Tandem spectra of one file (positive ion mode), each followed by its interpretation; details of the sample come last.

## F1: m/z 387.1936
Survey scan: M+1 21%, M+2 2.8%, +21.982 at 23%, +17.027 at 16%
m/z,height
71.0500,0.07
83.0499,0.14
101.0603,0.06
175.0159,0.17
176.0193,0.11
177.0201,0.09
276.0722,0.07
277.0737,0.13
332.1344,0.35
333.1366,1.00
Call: Ion formula probably C21H27N2O5+. A better scan would help confirm this. (p = 0.70). It comes off at 1.3 min. Collision energy 27.5.
Peak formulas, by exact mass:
- 71.0500: C4H7O+
- 83.0499: C5H7O+
- 101.0603: C5H9O2+
- 333.1366: C21H19NO3+•

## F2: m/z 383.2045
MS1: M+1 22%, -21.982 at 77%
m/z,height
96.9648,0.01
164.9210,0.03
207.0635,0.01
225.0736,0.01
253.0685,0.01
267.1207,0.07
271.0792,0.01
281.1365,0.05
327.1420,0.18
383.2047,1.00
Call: Likely Tributyl citrate, CCCCOC(=O)CC(O)(CC(=O)OCCCC)C(=O)OCCCC (C18H32O7, [M+Na]+). Likely class: Carboxylic acids and derivatives. (p = 0.88). It comes off at 1.3 min. Collision energy 27.5.
Peak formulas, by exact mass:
- 207.0635: C9H12NaO4+
- 225.0736: C9H14NaO5+
- 253.0685: C10H14NaO6+
- 267.1207: C12H20NaO5+
- 271.0792: C10H16NaO7+
- 281.1365: C13H22NaO5+
- 327.1420: C14H24NaO7+
- 383.2047: C18H32NaO7+ (precursor)
Structure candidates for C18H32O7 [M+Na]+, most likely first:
- Tributyl citrate, CCCCOC(=O)CC(O)(CC(=O)OCCCC)C(=O)OCCCC: 88%
- tris(2-methylpropyl) 2-hydroxypropane-1,2,3-tricarboxylate, CC(C)COC(=O)CC(O)(CC(=O)OCC(C)C)C(=O)OCC(C)C: 6%
- not listed: 6%

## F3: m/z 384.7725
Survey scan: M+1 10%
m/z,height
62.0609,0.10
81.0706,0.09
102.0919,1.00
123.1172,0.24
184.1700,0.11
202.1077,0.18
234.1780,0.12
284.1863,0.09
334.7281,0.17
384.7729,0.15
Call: By mass alone: 123.1172 C9H15+, 102.0919 C5H12NO+, 81.0706 C6H9+. It comes off at 1.3 min. Collision energy 27.5.

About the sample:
Source: Homo sapiens
Mass spectrometer: Thermo Q Exactive Orbitrap
Clinical group: healthy
Material: adipose tissue
Extract: acetonitrile phase (polar lipids)
Run details: sample source: Abdominal WAT; extraction phase: ACN
Dataset: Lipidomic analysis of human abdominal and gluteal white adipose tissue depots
